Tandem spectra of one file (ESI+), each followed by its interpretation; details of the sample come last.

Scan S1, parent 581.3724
++++ > 60 %	435.310
+++ 25–60 %	436.304 / 385.214 / 357.185 [C16H30NaO7+] / 211.132
++ 5–25 %	412.222 / 411.233 / 350.186 / 302.168 / 266.000 / 265.175 [C14H26NaO3+] / 255.139 [C17H19O2+] / 239.168 / 233.154 / 169.044
Interpretation: C30H54NaO9+; most likely C30H54O9 as [M+Na]+. No structure assigned. Likely class: Fatty Acyls. This scan alone may not settle the call. Confidence 0.86. RT = 359 s.
Chance of each structure for C30H54O9 [M+Na]+: 0.11 CCCCCCCC=CC(CC(=O)O)OC(=O)CC(CCCCCCCCC)OC1OC(C)C(O)C(O)C1O (in silico); 0.04 CCCCCCC=CCCCC(CC(=O)OC(CCCCCCC)CC(=O)O)OC1OC(C)C(O)C(O)C1O; 0.85 not listed

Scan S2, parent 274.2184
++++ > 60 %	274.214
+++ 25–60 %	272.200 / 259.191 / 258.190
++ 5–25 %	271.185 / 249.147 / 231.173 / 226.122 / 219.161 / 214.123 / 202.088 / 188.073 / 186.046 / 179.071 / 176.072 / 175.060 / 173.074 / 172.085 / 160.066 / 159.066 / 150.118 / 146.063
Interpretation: Tentative composition C18H28NO+. This scan alone may not settle the call. RT = 365 s

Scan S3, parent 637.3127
++++ > 60 %	581.243 [C29H43O8P2+ (C4H8 lost)]
+++ 25–60 %	582.244 / 525.181 [C25H35O8P2+ (C8H16 lost)] / 393.087 [C15H23O8P2+] / 337.024
++ 5–25 %	637.309 [C33H51O8P2+ precursor] / 526.184 / 469.109 / 449.155 / 394.067 / 239.052 / 227.044 [C10H12O4P+] / 147.119 [C11H15+]
+ ≤ 5 %	592.929 / 583.253 [C29H45O8P2+ (C4H6 lost)] / 338.026 / 297.996 / 260.993 / 175.014 / 163.014 / 161.137 / 159.081 / 148.118 / 84.051
Interpretation: C33H51O8P2+; most likely C33H50O8P2 as [M+H]+. No structure assigned. This scan alone may not settle the call. Confidence 0.70. RT = 374 s.
Chance of each structure for C33H50O8P2 [M+H]+: 0.30 CC(C)(C)c1ccc(OP2(=O)OCC3(CO2)COP(=O)(Oc2ccc(C(C)(C)C)cc2C(C)(C)C)OC3)c(C(C)(C)C)c1; 0.70 not listed

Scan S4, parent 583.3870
++++ > 60 %	437.327 / 385.219
+++ 25–60 %	357.189
++ 5–25 %	581.575 / 551.208 / 441.251 / 438.338 / 437.217 / 413.245 / 387.222 / 331.269 / 330.138 / 327.117 / 326.207 / 311.087 / 303.222 / 301.283 / 300.279 / 283.262 [C18H35O2+] / 268.202 / 247.109 / 239.166 [C14H23O3+] / 211.134 [C12H19O3+] / 123.122
Interpretation: C30H56NaO9+; most likely C30H56O9 as [M+Na]+. No structure assigned. Likely class: Fatty Acyls. This scan alone may not settle the call. Confidence 0.91. RT = 382 s.
Chance of each structure for C30H56O9 [M+Na]+: 0.45 CCCCCCCCCC(CC(=O)O)OC(=O)CC(CCCCCCCCC)OC1OC(C)C(O)C(O)C1O; 0.55 not listed

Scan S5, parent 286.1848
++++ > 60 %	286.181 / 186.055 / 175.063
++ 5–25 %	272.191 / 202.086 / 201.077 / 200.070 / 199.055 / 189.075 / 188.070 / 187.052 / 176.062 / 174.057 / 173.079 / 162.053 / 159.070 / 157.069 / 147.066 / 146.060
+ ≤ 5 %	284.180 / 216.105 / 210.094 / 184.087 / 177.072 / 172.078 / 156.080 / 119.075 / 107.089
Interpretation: Likely calcium adduct ion: CaC15H29NNa+. Confidence 0.79. RT = 384 s

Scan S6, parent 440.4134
++++ > 60 %	340.321 [C21H42NO2+ (C6H12O lost)]
+++ 25–60 %	283.264 [C18H35O2+ (C9H19NO lost)]
++ 5–25 %	399.255 / 342.322 / 341.325 / 319.279 / 301.310 [C19H41O2+ (C8H13NO lost)] / 300.296 / 286.154 / 284.269 / 282.275 / 176.140 / 139.068 / 102.090 [C5H12NO+] / 85.064 [C5H9O+]
Interpretation: C27H54NO3+; most likely C27H53NO3 as [M+H]+. No structure assigned. Confidence 0.85. RT = 386 s.
Chance of each structure for C27H53NO3 [M+H]+: 0.22 CCCCCCCCCCCCCCCC(=O)OCCN1C(C)(C)CC(O)CC1(C)C (in silico); 0.78 not listed

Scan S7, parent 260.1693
++++ > 60 %	260.167 [C16H22NO2+ precursor]
+++ 25–60 %	175.064
++ 5–25 %	258.154 / 188.072 [C11H10NO2+ (C5H12 lost)] / 147.068 / 146.059 [C9H8NO+ (C7H14O lost)]
+ ≤ 5 %	242.096 / 200.109 [C13H14NO+ (C3H8O lost)] / 187.057 / 186.059 / 184.096 / 177.191 / 176.068 / 162.053 [C9H8NO2+ (C7H14 lost)] / 155.063 / 154.064
Interpretation: C16H22NO2+; most likely C16H21NO2 as [M+H]+. No structure assigned. Confidence 0.75. RT = 390 s.
Chance of each structure for C16H21NO2 [M+H]+: 0.24 2-heptyl-3-hydroxy-4(1H)-Quinolone, CCCCCCCc1nc2ccccc2c(O)c1O; 0.76 not listed

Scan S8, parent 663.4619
++++ > 60 %	551.327 [C34H48O4P+ (C8H16 lost)] / 495.266 [C30H40O4P+ (C12H24 lost)] / 439.203 [C26H32O4P+]
+++ 25–60 %	608.393 / 607.391 [C38H56O4P+ (C4H8 lost)] / 552.331 / 496.266 / 383.140 [C22H24O4P+]
++ 5–25 %	553.336 / 440.205 / 384.142 / 327.079 / 307.104
+ ≤ 5 %	663.453 [C42H64O4P+ precursor] / 497.266 / 363.174 / 328.077 / 147.121
Interpretation: Likely Tris(2,4-di-tert-butylphenyl)phosphate, CC(C)(C)c1ccc(OP(=O)(Oc2ccc(C(C)(C)C)cc2C(C)(C)C)Oc2ccc(C(C)(C)C)cc2C(C)(C)C)c(C(C)(C)C)c1 (C42H63O4P, [M+H]+). Likely class: Organic phosphoric acids and derivatives. Confidence 0.83. RT = 419 s.
Chance of each structure for C42H63O4P [M+H]+: 0.83 Tris(2,4-di-tert-butylphenyl)phosphate, CC(C)(C)c1ccc(OP(=O)(Oc2ccc(C(C)(C)C)cc2C(C)(C)C)Oc2ccc(C(C)(C)C)cc2C(C)(C)C)c(C(C)(C)C)c1; 0.17 not listed

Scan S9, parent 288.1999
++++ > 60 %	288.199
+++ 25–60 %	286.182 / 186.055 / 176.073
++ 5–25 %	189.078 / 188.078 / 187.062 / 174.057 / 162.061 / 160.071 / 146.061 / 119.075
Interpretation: Tentative composition C18H26NO2+. This scan alone may not settle the call. RT = 424 s

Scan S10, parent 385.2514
++++ > 60 %	273.122 [C11H21N4S2+ (C8H16 lost)]
+++ 25–60 %	160.996 / 102.012
++ 5–25 %	275.118 / 274.127 / 162.990 / 161.997 / 118.974 [C2H3N2S2+]
Interpretation: C19H37N4S2+; most likely C19H36N4S2 as [M+H]+. No structure assigned. Confidence 0.71. RT = 436 s.
Chance of each structure for C19H36N4S2 [M+H]+: 0.10 6-(dioctylamino)-1H-1,3,5-triazine-2,4-dithione, CCCCCCCCN(CCCCCCCC)c1nc(=S)[nH]c(=S)[nH]1; 0.06 6-[bis(2-ethylhexyl)amino]-1H-1,3,5-triazine-2,4-dithione, CCCCC(CC)CN(CC(CC)CCCC)c1nc(=S)[nH]c(=S)[nH]1; 0.84 not listed

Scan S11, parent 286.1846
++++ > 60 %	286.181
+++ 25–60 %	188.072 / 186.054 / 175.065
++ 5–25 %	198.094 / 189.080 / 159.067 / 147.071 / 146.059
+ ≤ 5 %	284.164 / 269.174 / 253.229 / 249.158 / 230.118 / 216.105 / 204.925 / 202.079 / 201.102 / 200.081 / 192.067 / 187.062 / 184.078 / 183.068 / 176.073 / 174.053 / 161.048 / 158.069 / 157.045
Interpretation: Likely calcium adduct ion: CaC17H28N+. Confidence 0.81. RT = 438 s

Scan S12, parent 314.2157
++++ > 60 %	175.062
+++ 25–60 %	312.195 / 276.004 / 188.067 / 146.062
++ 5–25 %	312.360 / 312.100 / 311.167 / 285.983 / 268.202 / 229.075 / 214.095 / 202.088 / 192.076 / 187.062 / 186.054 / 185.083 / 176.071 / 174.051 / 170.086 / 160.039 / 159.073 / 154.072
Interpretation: Tentative composition C20H28NO2+. This scan alone may not settle the call. RT = 439 s

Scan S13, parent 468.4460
++++ > 60 %	368.347
+++ 25–60 %	328.323 [C20H42NO2+ (C9H16O lost)] / 311.293 [C20H39O2+ (C9H19NO lost)] / 172.115
++ 5–25 %	466.483 / 466.332 / 465.362 / 442.749 / 376.310 / 369.345 / 329.315 / 313.664 / 313.292 / 312.291 [C19H38NO2+ (C10H20O lost)] / 296.005 / 275.197 / 260.151 / 210.037 / 155.045 / 116.054 / 102.088
+ ≤ 5 %	449.379 / 430.153 / 429.320 / 423.371 / 354.335 [C22H44NO2+ (C7H14O lost)] / 147.118 [C11H15+] / 100.108
Interpretation: Tentatively CCCCCCCCCCCCCCCCCC(=O)OCCN1C(C)(C)CC(O)CC1(C)C or a related isomer (C29H57NO3, [M+H]+). Likely class: Fatty Acyls. This scan alone may not settle the call. Confidence 0.69. RT = 442 s.
Chance of each structure for C29H57NO3 [M+H]+: 0.69 CCCCCCCCCCCCCCCCCC(=O)OCCN1C(C)(C)CC(O)CC1(C)C; 0.31 not listed

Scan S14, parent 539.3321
++++ > 60 %	497.279 [C28H43NaO4P+ (C3H6 lost)]
+++ 25–60 %	498.275
++ 5–25 %	537.409 / 518.394 / 515.292 / 499.286 / 498.069 / 444.350 / 441.211 / 429.231 / 385.131 / 283.208 [C20H27O+] / 198.094 / 183.111
+ ≤ 5 %	537.572
Interpretation: Tentative composition C31H49NaO4P+. This ion alone may not settle the call. Confidence 0.56. RT = 444 s

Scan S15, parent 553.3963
++++ > 60 %	313.181
++ 5–25 %	551.631 / 550.625 / 315.183 / 314.184 / 263.197 [C15H28NaO2+]
Interpretation: C30H58NaO5S+; most likely C30H58O5S as [M+Na]+. No structure assigned. Confidence 0.70. RT = 461 s.
Chance of each structure for C30H58O5S [M+Na]+: 0.37 Didodecyl 3,3'-sulphinylbispropionate, CCCCCCCCCCCCOC(=O)CC[S+]([O-])CCC(=O)OCCCCCCCCCCCC; 0.63 not listed

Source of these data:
Organism or sample type: Pseudomonas aeruginosa
Instrument: microTOF LC
Preparation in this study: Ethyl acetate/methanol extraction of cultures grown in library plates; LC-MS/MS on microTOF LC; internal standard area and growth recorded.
Extract: ethyl acetate/methanol
Genotype: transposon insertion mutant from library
Strain: PA14
Dataset: P aeruginosa PA14 transposon library ethyl acetate/methanol extractions
MassIVE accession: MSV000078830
